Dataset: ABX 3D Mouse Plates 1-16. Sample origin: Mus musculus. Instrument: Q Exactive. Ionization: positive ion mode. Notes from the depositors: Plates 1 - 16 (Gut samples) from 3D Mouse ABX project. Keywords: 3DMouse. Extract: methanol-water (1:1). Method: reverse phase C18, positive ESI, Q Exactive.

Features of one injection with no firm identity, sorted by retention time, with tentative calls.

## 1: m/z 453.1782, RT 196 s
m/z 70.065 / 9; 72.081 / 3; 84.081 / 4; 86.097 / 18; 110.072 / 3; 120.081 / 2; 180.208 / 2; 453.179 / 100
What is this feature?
Likely formula C23H30N2O5 ([M+K]+, ion C23H30KN2O5+). Class: Phenols. This ion alone may not settle the call.
Fragment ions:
453.179: C23H30KN2O5+ (precursor)
120.081: C8H10N+
86.097: C5H12N+
84.081: C5H10N+
72.081: C4H10N+
70.065: C4H8N+

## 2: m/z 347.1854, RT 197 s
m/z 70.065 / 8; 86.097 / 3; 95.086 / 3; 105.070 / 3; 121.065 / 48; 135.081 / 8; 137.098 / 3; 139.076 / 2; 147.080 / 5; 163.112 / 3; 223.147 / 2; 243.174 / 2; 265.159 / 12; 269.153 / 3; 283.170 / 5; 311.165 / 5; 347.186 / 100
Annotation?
Mass differences fit CH2O2 + H2O to 283.170. By mass alone: 163.112 C11H15O+, 135.081 C9H11O+, 121.065 C8H9O+, 105.070 C8H9+, 95.086 C7H11+, 86.097 C5H12N+, 70.065 C4H8N+. Possible markers: 70.065 (proline immonium). No confident formula. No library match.

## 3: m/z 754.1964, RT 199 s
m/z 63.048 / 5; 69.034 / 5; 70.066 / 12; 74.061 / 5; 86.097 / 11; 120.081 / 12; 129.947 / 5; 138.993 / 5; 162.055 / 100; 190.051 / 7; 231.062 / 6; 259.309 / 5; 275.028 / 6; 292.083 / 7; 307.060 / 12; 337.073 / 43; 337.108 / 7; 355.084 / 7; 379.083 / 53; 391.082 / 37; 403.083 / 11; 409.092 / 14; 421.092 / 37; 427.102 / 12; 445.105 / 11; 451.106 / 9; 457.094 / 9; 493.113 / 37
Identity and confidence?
By mass alone: 120.081 C8H10N+, 86.097 C5H12N+, 70.066 C4H8N+, 69.034 C4H5O+. No confident formula. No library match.

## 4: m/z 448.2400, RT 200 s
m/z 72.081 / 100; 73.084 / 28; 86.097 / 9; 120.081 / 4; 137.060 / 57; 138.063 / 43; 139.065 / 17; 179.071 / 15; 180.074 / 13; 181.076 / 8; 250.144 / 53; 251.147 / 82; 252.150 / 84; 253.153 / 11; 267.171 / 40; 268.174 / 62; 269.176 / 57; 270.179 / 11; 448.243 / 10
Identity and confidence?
By mass alone: 86.097 C5H12N+, 72.081 C4H10N+. No confident formula. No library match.

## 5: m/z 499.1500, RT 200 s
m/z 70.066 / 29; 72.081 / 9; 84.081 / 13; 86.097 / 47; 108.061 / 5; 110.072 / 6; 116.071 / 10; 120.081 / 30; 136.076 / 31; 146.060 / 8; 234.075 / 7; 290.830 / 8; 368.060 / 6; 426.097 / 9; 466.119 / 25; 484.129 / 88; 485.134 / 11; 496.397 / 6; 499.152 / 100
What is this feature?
By mass alone: 136.076 C8H10NO+, 120.081 C8H10N+, 116.071 C5H10NO2+, 110.072 C5H8N3+, 86.097 C5H12N+, 84.081 C5H10N+, 72.081 C4H10N+, 70.066 C4H8N+. Possible markers: 136.076 (tyrosine immonium), 120.081 (phenylalanine immonium), 86.097 (leucine or isoleucine immonium). Tentative formulas, best first: C28H23N2O7+ 0.34. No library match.

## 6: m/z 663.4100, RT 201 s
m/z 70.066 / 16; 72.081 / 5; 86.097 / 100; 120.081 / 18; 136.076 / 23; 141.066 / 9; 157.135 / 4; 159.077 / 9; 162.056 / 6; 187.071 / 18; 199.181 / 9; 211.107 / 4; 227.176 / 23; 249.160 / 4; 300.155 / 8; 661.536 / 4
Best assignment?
By mass alone: 159.077 C6H11N2O3+, 141.066 C6H9N2O2+, 136.076 C8H10NO+, 120.081 C8H10N+, 86.097 C5H12N+, 70.066 C4H8N+. Possible markers: 136.076 (tyrosine immonium), 120.081 (phenylalanine immonium), 86.097 (leucine or isoleucine immonium). No confident formula. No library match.

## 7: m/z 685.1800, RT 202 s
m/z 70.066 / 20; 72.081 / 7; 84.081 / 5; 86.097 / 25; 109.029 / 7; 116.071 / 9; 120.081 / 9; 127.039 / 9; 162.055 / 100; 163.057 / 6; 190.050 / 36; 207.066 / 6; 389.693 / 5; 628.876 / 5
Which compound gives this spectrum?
By mass alone: 127.039 C6H7O3+, 120.081 C8H10N+, 116.071 C5H10NO2+, 109.029 C6H5O2+, 86.097 C5H12N+, 84.081 C5H10N+, 72.081 C4H10N+, 70.066 C4H8N+. Possible markers: 86.097 (leucine or isoleucine immonium), 70.066 (proline immonium). No confident formula. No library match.

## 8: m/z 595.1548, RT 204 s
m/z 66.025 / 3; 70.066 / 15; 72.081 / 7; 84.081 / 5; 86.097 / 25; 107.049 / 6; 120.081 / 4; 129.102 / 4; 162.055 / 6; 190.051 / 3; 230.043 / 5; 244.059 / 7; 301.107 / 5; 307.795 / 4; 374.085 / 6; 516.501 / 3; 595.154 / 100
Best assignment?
By mass alone: 129.102 C6H13N2O+, 120.081 C8H10N+, 107.049 C7H7O+, 86.097 C5H12N+, 84.081 C5H10N+, 72.081 C4H10N+, 70.066 C4H8N+. Possible markers: 120.081 (phenylalanine immonium), 86.097 (leucine or isoleucine immonium), 84.081 (lysine or pipecolate immonium). No confident formula. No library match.

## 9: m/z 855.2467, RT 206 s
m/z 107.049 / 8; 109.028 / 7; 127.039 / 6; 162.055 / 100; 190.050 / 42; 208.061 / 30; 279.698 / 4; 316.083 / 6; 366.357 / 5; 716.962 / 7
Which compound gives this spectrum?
By mass alone: 109.028 C6H5O2+, 107.049 C7H7O+. No confident formula. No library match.

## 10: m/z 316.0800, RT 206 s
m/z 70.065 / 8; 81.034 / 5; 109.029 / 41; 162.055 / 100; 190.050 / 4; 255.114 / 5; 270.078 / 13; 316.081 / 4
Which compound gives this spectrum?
By mass alone: 109.029 C6H5O2+, 70.065 C4H8N+. No confident formula. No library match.

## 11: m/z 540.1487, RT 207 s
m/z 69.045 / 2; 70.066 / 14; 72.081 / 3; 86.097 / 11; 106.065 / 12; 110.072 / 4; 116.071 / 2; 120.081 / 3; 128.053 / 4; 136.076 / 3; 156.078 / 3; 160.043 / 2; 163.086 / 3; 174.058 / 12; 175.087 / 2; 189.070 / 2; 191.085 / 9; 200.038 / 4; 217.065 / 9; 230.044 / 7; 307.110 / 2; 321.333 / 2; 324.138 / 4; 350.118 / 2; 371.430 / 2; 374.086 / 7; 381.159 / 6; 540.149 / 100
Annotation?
By mass alone: 136.076 C8H10NO+, 120.081 C8H10N+, 116.071 C5H10NO2+, 110.072 C5H8N3+, 106.065 C7H8N+, 86.097 C5H12N+, 72.081 C4H10N+, 70.066 C4H8N+, 69.045 C3H5N2+. Possible markers: 136.076 (tyrosine immonium), 120.081 (phenylalanine immonium), 110.072 (histidine immonium). Tentative formulas, best first: C19H30N3O13S+ 0.47. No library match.

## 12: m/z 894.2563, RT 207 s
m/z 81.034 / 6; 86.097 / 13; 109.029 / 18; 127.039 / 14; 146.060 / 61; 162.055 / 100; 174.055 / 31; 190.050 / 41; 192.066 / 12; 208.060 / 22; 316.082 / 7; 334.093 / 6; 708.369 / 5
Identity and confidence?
By mass alone: 127.039 C6H7O3+, 109.029 C6H5O2+, 86.097 C5H12N+, 81.034 C5H5O+. No confident formula. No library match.

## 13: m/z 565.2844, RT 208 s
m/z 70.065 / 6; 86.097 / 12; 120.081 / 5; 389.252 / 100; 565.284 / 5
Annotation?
Mass differences fit C6H8O6 to 389.252. By mass alone: 120.081 C8H10N+, 86.097 C5H12N+, 70.065 C4H8N+. No confident formula. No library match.

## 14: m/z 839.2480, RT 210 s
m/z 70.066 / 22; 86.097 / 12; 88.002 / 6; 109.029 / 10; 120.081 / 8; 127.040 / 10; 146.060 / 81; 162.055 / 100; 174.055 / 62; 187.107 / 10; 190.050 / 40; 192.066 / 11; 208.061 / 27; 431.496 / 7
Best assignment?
By mass alone: 127.040 C6H7O3+, 120.081 C8H10N+, 109.029 C6H5O2+, 86.097 C5H12N+, 70.066 C4H8N+. Possible markers: 70.066 (proline immonium). No confident formula. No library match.

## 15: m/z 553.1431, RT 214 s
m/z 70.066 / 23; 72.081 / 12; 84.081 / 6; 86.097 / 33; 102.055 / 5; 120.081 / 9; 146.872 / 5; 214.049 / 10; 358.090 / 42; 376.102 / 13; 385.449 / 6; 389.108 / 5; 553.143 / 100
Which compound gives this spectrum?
By mass alone: 120.081 C8H10N+, 102.055 C4H8NO2+, 86.097 C5H12N+, 84.081 C5H10N+, 72.081 C4H10N+, 70.066 C4H8N+. Possible markers: 120.081 (phenylalanine immonium), 86.097 (leucine or isoleucine immonium), 70.066 (proline immonium). No confident formula. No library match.

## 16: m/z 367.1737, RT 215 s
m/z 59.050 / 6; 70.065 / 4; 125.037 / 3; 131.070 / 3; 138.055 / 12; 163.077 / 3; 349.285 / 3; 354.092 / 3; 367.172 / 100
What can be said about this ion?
By mass alone: 138.055 C7H8NO2+, 131.070 C6H11O3+, 70.065 C4H8N+, 59.050 C3H7O+. Possible markers: 70.065 (proline immonium). No confident formula. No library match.

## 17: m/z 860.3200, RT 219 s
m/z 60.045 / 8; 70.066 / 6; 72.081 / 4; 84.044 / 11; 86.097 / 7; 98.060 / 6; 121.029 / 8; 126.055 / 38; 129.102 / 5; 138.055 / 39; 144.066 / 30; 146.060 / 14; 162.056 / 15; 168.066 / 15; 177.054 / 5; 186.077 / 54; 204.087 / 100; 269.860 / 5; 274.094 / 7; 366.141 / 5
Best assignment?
By mass alone: 168.066 C8H10NO3+, 144.066 C6H10NO3+, 138.055 C7H8NO2+, 126.055 C6H8NO2+, 98.060 C5H8NO+, 86.097 C5H12N+, 84.044 C4H6NO+, 70.066 C4H8N+, 60.045 C2H6NO+. No confident formula. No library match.

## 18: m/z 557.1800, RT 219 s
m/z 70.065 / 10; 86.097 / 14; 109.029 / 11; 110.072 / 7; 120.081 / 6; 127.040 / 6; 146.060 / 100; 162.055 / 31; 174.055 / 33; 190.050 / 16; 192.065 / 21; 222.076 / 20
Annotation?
By mass alone: 127.040 C6H7O3+, 120.081 C8H10N+, 110.072 C5H8N3+, 109.029 C6H5O2+, 86.097 C5H12N+, 70.065 C4H8N+. No confident formula. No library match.

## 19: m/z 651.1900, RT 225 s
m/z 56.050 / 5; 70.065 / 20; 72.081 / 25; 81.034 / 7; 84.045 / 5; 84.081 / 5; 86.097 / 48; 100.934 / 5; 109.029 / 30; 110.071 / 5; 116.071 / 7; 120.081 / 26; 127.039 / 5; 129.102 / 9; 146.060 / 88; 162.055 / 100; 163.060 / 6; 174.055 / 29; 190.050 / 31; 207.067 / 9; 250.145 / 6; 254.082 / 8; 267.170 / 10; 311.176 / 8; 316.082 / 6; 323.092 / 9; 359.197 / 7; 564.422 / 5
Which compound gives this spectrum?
By mass alone: 129.102 C6H13N2O+, 120.081 C8H10N+, 116.071 C5H10NO2+, 110.071 C5H8N3+, 109.029 C6H5O2+, 86.097 C5H12N+, 84.081 C5H10N+, 81.034 C5H5O+, 72.081 C4H10N+, 70.065 C4H8N+. Possible markers: 120.081 (phenylalanine immonium), 86.097 (leucine or isoleucine immonium), 70.065 (proline immonium). No confident formula. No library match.
